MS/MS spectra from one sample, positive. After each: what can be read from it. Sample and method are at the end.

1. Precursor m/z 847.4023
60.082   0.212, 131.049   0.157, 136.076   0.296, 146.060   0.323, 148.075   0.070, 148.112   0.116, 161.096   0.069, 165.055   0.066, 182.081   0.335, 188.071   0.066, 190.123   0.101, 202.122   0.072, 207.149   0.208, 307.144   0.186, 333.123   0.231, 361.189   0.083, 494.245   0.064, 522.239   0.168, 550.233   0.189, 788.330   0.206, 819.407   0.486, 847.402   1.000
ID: Neutral losses: CO to 819.407, C3H9N to 788.330. By mass alone: 148.112 C10H14N+, 136.076 C8H10NO+. RT 314 s.

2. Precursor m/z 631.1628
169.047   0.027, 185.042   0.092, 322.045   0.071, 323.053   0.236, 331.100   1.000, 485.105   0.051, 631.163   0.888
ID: Likely formula C28H32O15 ([M+Na]+, ion C28H32NaO15+). Class: Flavonoids. (p = 0.99). RT 314 s.
Fragment ions: m/z 185.042 C6H10NaO5+; m/z 323.053 C16H12NaO6+; m/z 331.100 C12H20NaO9+; m/z 485.105 C22H22NaO11+; m/z 631.163 C28H32NaO15+ (precursor)
Ranked candidates for C28H32O15 [M+Na]+: COc1ccc(-c2oc3cc(OC4OC(CO)C(O)C(O)C4OC4OC(C)C(O)C(O)C4O)cc(O)c3c(=O)c2O)cc1, p=10%; other, p=90%

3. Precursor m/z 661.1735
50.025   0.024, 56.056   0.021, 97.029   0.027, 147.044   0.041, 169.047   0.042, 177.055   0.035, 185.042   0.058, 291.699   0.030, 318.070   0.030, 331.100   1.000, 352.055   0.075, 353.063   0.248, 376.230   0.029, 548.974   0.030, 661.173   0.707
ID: Likely formula C29H34O16 ([M+Na]+, ion C29H34NaO16+). (p = 0.97). RT 315 s.
Fragment ions: m/z 147.044 C9H7O2+; m/z 169.047 C6H10NaO4+; m/z 185.042 C6H10NaO5+; m/z 331.100 C12H20NaO9+; m/z 353.063 C17H14NaO7+; m/z 661.173 C29H34NaO16+ (precursor)
Ranked candidates for C29H34O16 [M+Na]+: Ombuoside, COc1cc(O)c2c(=O)c(OC3OC(COC4OC(C)C(O)C(O)C4O)C(O)C(O)C3O)c(-c3ccc(OC)c(O)c3)oc2c1, p=13%; Rhamnazin 3-rutinoside, COc1cc(O)c2c(=O)c(OC3OC(COC4OC(C)C(O)C(O)C4O)C(O)C(O)C3O)c(-c3ccc(O)c(OC)c3)oc2c1, p=7%; other, p=80%

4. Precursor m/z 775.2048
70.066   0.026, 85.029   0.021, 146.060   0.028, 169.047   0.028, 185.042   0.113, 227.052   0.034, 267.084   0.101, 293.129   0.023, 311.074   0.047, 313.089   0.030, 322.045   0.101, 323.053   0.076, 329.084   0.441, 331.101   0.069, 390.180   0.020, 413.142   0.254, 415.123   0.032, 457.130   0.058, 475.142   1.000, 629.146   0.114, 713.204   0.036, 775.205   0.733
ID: [M+Na]+ of C34H40O19; a weak lead is Oxytroflavoside A, COc1cc(O)c2c(=O)c(OC3OC(COC(=O)CC(C)(O)CC(=O)O)C(O)C(O)C3OC3OC(C)C(O)C(O)C3O)c(-c3ccc(O)cc3)oc2c1 or something close to it. Class: Flavonoids. (p = 0.52). RT 317 s.
Fragment ions: m/z 185.042 C6H10NaO5+; m/z 267.084 C11H16NaO6+; m/z 311.074 C12H16NaO8+; m/z 322.045 C16H11NaO6+•; m/z 323.053 C16H12NaO6+; m/z 329.084 C12H18NaO9+; m/z 331.101 C12H20NaO9+; m/z 413.142 C17H26NaO10+; m/z 475.142 C18H28NaO13+; m/z 775.205 C34H40NaO19+ (precursor)
Ranked candidates for C34H40O19 [M+Na]+: COc1cc(O)c2c(=O)c(OC3OC(COC(=O)CC(C)(O)CC(=O)O)C(OC4OC(C)C(O)C(O)C4O)C(O)C3O)c(-c3ccc(O)cc3)oc2c1, p=15%; Oxytroflavoside A, COc1cc(O)c2c(=O)c(OC3OC(COC(=O)CC(C)(O)CC(=O)O)C(O)C(O)C3OC3OC(C)C(O)C(O)C3O)c(-c3ccc(O)cc3)oc2c1, p=11%; other, p=74%

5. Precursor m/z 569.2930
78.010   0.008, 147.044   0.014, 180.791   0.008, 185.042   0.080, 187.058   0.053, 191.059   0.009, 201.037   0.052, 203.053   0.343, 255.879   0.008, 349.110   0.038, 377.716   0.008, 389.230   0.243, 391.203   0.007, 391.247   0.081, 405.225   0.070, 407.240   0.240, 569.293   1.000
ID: Likely formula C27H46O11 ([M+Na]+, ion C27H46NaO11+). (p = 0.86). RT 317 s.
Fragment ions: m/z 147.044 C9H7O2+; m/z 185.042 C6H10NaO5+; m/z 187.058 C6H12NaO5+; m/z 201.037 C6H10NaO6+; m/z 203.053 C6H12NaO6+; m/z 349.110 C12H22NaO10+; m/z 389.230 C21H34NaO5+; m/z 405.225 C21H34NaO6+; m/z 407.240 C21H36NaO6+; m/z 569.293 C27H46NaO11+ (precursor)

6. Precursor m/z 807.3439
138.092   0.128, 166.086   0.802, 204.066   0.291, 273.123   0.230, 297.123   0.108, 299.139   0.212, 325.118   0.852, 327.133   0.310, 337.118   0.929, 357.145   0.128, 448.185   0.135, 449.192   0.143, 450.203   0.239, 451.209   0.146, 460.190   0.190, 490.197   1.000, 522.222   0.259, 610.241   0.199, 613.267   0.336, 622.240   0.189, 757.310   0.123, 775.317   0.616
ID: Likely formula C41H50N4O13 ([M+H]+, ion C41H51N4O13+). (p = 0.84). RT 318 s.
Fragment ions: m/z 138.092 C8H12NO+; m/z 166.086 C9H12NO2+; m/z 204.066 C11H10NO3+; m/z 273.123 C15H17N2O3+; m/z 297.123 C17H17N2O3+; m/z 299.139 C17H19N2O3+; m/z 325.118 C18H17N2O4+; m/z 327.133 C18H19N2O4+; m/z 337.118 C19H17N2O4+; m/z 357.145 C19H21N2O5+; m/z 448.185 C22H28N2O8+•; m/z 449.192 C22H29N2O8+; m/z 450.203 C25H28N3O5+; m/z 451.209 C22H31N2O8+; m/z 490.197 C27H28N3O6+; m/z 522.222 C25H34N2O10+•; m/z 610.241 C31H36N3O10+; m/z 622.240 C32H36N3O10+; m/z 757.310 C40H45N4O11+ loss of CH6O2; m/z 775.317 C40H47N4O12+ loss of CH4O
Ranked candidates for C41H50N4O13 [M+H]+: C=CC1=C(C)C(Cc2[nH]c(C3c4[nH]c(Cc5[nH]c(C=O)c(C)c5CCOC5OC(CO)C(O)C(O)C5O)c(C)c4C(=O)C3C(=O)OC)c(CCC(=O)O)c2C)NC1=O, p=54%; other, p=46%

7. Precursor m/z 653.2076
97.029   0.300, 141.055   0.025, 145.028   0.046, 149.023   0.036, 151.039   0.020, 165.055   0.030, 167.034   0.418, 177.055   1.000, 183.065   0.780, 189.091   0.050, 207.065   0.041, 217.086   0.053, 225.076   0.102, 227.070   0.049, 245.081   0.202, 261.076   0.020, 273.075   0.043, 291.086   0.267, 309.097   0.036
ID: [M+H]+ of C30H36O16; a weak lead is COc1cc(C=CC(=O)OCC2(O)COC(OC3C(Oc4cc(O)c(C(C)=O)c(OC)c4)OC(CO)C(O)C3O)C2O)ccc1O or something close to it. (p = 0.51). RT 322 s.
Fragment ions: m/z 97.029 C5H5O2+; m/z 145.028 C9H5O2+; m/z 167.034 C8H7O4+; m/z 177.055 C10H9O3+; m/z 183.065 C9H11O4+; m/z 189.091 C12H13O2+; m/z 207.065 C11H11O4+; m/z 217.086 C13H13O3+; m/z 225.076 C11H13O5+; m/z 227.070 C14H11O3+; m/z 245.081 C14H13O4+; m/z 273.075 C15H13O5+; m/z 291.086 C15H15O6+
Ranked candidates for C30H36O16 [M+H]+: COc1cc(C=CC(=O)OCC2(O)COC(OC3C(Oc4cc(O)c(C(C)=O)c(OC)c4)OC(CO)C(O)C3O)C2O)ccc1O, p=22%; COc1cc(C=CC(=O)OCC2(O)COC(OCC3OC(Oc4cc(O)c(C(C)=O)c(OC)c4)C(O)C(O)C3O)C2O)ccc1O (in silico), p=9%; other, p=69%

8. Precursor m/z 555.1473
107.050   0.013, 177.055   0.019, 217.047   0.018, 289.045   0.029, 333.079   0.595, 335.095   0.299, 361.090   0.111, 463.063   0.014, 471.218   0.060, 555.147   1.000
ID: Likely formula C26H28O12 ([M+Na]+, ion C26H28NaO12+). (p = 0.90). RT 326 s.
Fragment ions: m/z 333.079 C11H18NaO10+; m/z 335.095 C11H20NaO10+; m/z 361.090 C16H18NaO8+; m/z 555.147 C26H28NaO12+ (precursor)
Ranked candidates for C26H28O12 [M+Na]+: C=CC1C2=CCOC(=O)C2=COC1OC1OC2COC3OC(OC2C(O)C1O)C(=CC)C1=C3C(=O)OCC1, p=13%; other, p=87%

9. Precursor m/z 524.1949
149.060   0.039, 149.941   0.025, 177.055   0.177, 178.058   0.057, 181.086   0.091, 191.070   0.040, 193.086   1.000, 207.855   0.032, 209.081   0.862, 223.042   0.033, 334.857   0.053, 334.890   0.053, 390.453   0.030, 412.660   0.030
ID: Formula candidates: C27H31N3O6P+ (score 0.44, explains 75%). RT 327 s.

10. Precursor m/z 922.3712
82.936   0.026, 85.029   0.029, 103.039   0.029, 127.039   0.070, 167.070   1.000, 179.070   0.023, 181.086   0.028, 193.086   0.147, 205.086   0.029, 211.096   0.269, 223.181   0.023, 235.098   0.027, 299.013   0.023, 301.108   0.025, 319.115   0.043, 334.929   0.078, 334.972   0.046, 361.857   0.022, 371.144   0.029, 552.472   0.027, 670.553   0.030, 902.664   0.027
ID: Tentative composition C44H60NO20+. Another ion of the same compound would help confirm this. (p = 0.75). RT 332 s.
Fragment ions: m/z 127.039 C6H7O3+; m/z 167.070 C9H11O3+; m/z 193.086 C11H13O3+; m/z 211.096 C11H15O4+

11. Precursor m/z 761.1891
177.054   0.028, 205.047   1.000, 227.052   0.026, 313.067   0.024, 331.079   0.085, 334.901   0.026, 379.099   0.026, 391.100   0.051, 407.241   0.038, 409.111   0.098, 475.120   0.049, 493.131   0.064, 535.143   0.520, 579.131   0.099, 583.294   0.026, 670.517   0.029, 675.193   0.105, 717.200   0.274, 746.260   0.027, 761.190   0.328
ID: Tentative composition C33H38NaO19+. (p = 0.71). RT 340 s.
Fragment ions: m/z 205.047 C9H10NaO4+; m/z 331.079 C15H16NaO7+; m/z 391.100 C17H20NaO9+; m/z 409.111 C17H22NaO10+; m/z 475.120 C21H24NaO11+; m/z 493.131 C21H26NaO12+; m/z 535.143 C23H28NaO13+; m/z 579.131 C24H28NaO15+; m/z 675.193 C32H35O16+ loss of CH3NaO3; m/z 717.200 C32H38NaO17+ loss of CO2; m/z 761.190 C33H38NaO19+ (precursor)

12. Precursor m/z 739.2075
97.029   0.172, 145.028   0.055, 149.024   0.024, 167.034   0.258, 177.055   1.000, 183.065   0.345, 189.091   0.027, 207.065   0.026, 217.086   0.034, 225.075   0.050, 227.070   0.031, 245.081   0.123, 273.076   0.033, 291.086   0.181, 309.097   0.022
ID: Tentative composition C33H39O19+. This scan alone may not settle the call. (p = 0.69). RT 340 s.
Fragment ions: m/z 97.029 C5H5O2+; m/z 145.028 C9H5O2+; m/z 167.034 C8H7O4+; m/z 177.055 C10H9O3+; m/z 183.065 C9H11O4+; m/z 225.075 C11H13O5+; m/z 245.081 C14H13O4+; m/z 291.086 C15H15O6+

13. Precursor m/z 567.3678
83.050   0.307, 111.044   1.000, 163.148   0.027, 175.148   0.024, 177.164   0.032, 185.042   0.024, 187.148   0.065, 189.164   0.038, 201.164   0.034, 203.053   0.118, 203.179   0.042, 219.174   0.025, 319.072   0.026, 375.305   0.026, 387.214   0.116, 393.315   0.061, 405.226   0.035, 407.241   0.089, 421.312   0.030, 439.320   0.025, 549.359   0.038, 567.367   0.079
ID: Tentative composition C35H51O6+. (p = 0.77). RT 341 s.
Fragment ions: m/z 83.050 C5H7O+; m/z 111.044 C6H7O2+; m/z 187.148 C14H19+; m/z 203.179 C15H23+; m/z 393.315 C28H41O+; m/z 567.367 C35H51O6+ (precursor)

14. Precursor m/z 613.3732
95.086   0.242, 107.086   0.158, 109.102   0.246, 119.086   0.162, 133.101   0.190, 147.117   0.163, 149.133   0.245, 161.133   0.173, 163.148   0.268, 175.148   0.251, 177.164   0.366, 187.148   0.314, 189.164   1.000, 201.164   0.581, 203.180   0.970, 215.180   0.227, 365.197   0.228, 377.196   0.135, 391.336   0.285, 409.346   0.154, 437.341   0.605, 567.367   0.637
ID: [M+H-2H2O]+ of C36H56O10; a weak lead is CC1(C)CCC2(C(=O)O)CCC3(C)C(=CCC4C5(C)CCC(OC6OC(C(=O)O)C(O)C(O)C6O)C(C)(CO)C5CCC43C)C2C1 or something close to it. (p = 0.51). RT 343 s.
Fragment ions: m/z 95.086 C7H11+; m/z 107.086 C8H11+; m/z 109.102 C8H13+; m/z 119.086 C9H11+; m/z 133.101 C10H13+; m/z 147.117 C11H15+; m/z 149.133 C11H17+; m/z 161.133 C12H17+; m/z 163.148 C12H19+; m/z 175.148 C13H19+; m/z 177.164 C13H21+; m/z 187.148 C14H19+; m/z 189.164 C14H21+; m/z 201.164 C15H21+; m/z 203.180 C15H23+; m/z 215.180 C16H23+; m/z 365.197 C20H29O6+; m/z 377.196 C21H29O6+; m/z 391.336 C29H43+; m/z 409.346 C29H45O+; m/z 437.341 C30H45O2+; m/z 567.367 C35H51O6+ loss of CH2O2

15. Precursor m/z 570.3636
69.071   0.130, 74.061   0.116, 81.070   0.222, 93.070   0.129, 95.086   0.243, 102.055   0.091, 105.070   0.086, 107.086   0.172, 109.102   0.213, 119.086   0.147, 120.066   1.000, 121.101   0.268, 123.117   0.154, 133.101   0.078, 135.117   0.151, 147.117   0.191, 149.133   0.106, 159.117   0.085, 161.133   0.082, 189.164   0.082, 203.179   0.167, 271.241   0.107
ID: Formula candidates: C30H52NO9+ (score 0.68, explains 88%). Assuming C30H52NO9+: peaks explained: 203.179 C15H23+, 189.164 C14H21+, 161.133 C12H17+, 159.117 C12H15+, 149.133 C11H17+, 147.117 C11H15+, 135.117 C10H15+, 133.101 C10H13+, 123.117 C9H15+, 121.101 C9H13+, 120.066 C4H10NO3+, 119.086 C9H11+, 109.102 C8H13+, 107.086 C8H11+, 105.070 C8H9+, 102.055 C4H8NO2+, 95.086 C7H11+, 93.070 C7H9+, 81.070 C6H9+, 74.061 C3H8NO+, 69.071 C5H9+. RT 343 s.

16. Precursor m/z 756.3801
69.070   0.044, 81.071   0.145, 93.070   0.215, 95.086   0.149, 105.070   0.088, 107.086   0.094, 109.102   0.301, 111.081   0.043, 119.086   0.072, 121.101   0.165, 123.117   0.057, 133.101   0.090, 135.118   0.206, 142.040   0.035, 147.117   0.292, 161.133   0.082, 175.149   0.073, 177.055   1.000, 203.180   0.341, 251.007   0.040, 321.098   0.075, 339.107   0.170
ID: Likely formula C37H54O15 ([M+NH4]+, ion C37H58NO15+). Another ion of the same compound would help confirm this. (p = 0.79). RT 344 s.
Fragment ions: m/z 69.070 C5H9+; m/z 81.071 C6H9+; m/z 93.070 C7H9+; m/z 95.086 C7H11+; m/z 105.070 C8H9+; m/z 107.086 C8H11+; m/z 109.102 C8H13+; m/z 111.081 C7H11O+; m/z 119.086 C9H11+; m/z 121.101 C9H13+; m/z 123.117 C9H15+; m/z 133.101 C10H13+; m/z 135.118 C10H15+; m/z 147.117 C11H15+; m/z 161.133 C12H17+; m/z 175.149 C13H19+; m/z 177.055 C10H9O3+; m/z 203.180 C15H23+; m/z 321.098 C16H17O7+; m/z 339.107 C16H19O8+

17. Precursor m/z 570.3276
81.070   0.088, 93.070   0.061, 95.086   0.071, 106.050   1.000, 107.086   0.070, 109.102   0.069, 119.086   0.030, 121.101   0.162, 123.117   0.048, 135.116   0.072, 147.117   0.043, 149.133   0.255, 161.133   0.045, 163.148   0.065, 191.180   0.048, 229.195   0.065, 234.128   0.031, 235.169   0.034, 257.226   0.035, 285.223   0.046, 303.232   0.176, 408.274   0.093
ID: Likely formula C29H47NO10 ([M+H]+, ion C29H48NO10+). (p = 0.86). RT 346 s.
Fragment ions: m/z 81.070 C6H9+; m/z 93.070 C7H9+; m/z 95.086 C7H11+; m/z 106.050 C3H8NO3+; m/z 107.086 C8H11+; m/z 109.102 C8H13+; m/z 121.101 C9H13+; m/z 123.117 C9H15+; m/z 135.116 C10H15+; m/z 147.117 C11H15+; m/z 149.133 C11H17+; m/z 161.133 C12H17+; m/z 163.148 C12H19+; m/z 191.180 C14H23+; m/z 229.195 C17H25+; m/z 303.232 C20H31O2+; m/z 408.274 C23H38NO5+

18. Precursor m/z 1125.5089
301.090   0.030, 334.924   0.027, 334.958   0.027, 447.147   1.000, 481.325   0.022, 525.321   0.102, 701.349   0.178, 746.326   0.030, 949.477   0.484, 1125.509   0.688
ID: [M+Na]+ of C53H82O24; a weak lead is Celosin I, CC1OC(OC(=O)C23CCC(C)(C)CC2C2=CCC4C5(C)CC(O)C(OC6OC(C(=O)O)C(O)C(O)C6O)C(C)(C(=O)O)C5CCC4(C)C2(C)CC3)C(OC2OC(C)C(OC3OCC(O)C(O)C3O)C(O)C2O)C(O)C1O or something close to it. (p = 0.52). RT 349 s.
Fragment ions: m/z 447.147 C17H28NaO12+; m/z 701.349 C36H54NaO12+; m/z 949.477 C47H74NaO18+; m/z 1125.509 C53H82NaO24+ (precursor)
Ranked candidates for C53H82O24 [M+Na]+: Celosin I, CC1OC(OC(=O)C23CCC(C)(C)CC2C2=CCC4C5(C)CC(O)C(OC6OC(C(=O)O)C(O)C(O)C6O)C(C)(C(=O)O)C5CCC4(C)C2(C)CC3)C(OC2OC(C)C(OC3OCC(O)C(O)C3O)C(O)C2O)C(O)C1O, p=40%; other, p=60%

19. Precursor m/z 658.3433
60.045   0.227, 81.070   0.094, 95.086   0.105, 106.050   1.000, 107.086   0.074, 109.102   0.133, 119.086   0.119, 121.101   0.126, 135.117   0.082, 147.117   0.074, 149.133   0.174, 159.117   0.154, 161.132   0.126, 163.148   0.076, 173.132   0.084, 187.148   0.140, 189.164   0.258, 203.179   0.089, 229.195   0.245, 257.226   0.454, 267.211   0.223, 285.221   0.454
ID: Likely formula C32H51NO13 ([M+H]+, ion C32H52NO13+). (p = 0.78). RT 349 s.
Fragment ions: m/z 60.045 C2H6NO+; m/z 81.070 C6H9+; m/z 95.086 C7H11+; m/z 106.050 C3H8NO3+; m/z 107.086 C8H11+; m/z 109.102 C8H13+; m/z 119.086 C9H11+; m/z 121.101 C9H13+; m/z 135.117 C10H15+; m/z 147.117 C11H15+; m/z 149.133 C11H17+; m/z 159.117 C12H15+; m/z 161.132 C12H17+; m/z 163.148 C12H19+; m/z 173.132 C13H17+; m/z 187.148 C14H19+; m/z 189.164 C14H21+; m/z 203.179 C15H23+; m/z 229.195 C17H25+; m/z 257.226 C19H29+; m/z 267.211 C20H27+; m/z 285.221 C20H29O+

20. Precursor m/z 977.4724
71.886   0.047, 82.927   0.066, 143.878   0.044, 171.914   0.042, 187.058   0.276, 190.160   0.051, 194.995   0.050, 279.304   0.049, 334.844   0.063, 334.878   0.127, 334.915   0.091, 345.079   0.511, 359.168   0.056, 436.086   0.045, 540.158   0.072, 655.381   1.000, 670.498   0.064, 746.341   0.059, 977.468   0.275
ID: Tentative composition C48H74NaO19+. (p = 0.81). RT 353 s.
Fragment ions: m/z 187.058 C6H12NaO5+; m/z 345.079 C12H18NaO10+; m/z 359.168 C15H28NaO8+; m/z 655.381 C36H56NaO9+; m/z 977.468 C48H74NaO19+ (precursor)

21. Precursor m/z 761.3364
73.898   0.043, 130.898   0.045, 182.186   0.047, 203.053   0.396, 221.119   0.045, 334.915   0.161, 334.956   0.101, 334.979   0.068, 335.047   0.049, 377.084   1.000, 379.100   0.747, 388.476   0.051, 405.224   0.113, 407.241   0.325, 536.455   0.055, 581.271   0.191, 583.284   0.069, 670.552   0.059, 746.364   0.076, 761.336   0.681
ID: Likely formula C37H54O15 ([M+Na]+, ion C37H54NaO15+). (p = 0.82). RT 355 s.
Fragment ions: m/z 203.053 C6H12NaO6+; m/z 377.084 C16H18NaO9+; m/z 379.100 C16H20NaO9+; m/z 405.224 C21H34NaO6+; m/z 407.241 C21H36NaO6+; m/z 581.271 C31H42NaO9+; m/z 761.336 C37H54NaO15+ (precursor)

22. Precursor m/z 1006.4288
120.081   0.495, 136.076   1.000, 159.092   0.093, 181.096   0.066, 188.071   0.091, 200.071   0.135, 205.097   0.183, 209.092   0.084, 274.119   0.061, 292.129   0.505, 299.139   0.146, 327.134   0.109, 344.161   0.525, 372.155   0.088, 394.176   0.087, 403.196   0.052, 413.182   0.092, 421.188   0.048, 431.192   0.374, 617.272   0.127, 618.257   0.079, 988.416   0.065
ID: By mass alone: 159.092 C10H11N2+, 136.076 C8H10NO+, 120.081 C8H10N+. RT 363 s.

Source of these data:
Organism or sample type: Celosia argentea
Mass spectrometer: Orbitrap Fusion
Material: flower
Setting: botanical garden, adult live plants
Title: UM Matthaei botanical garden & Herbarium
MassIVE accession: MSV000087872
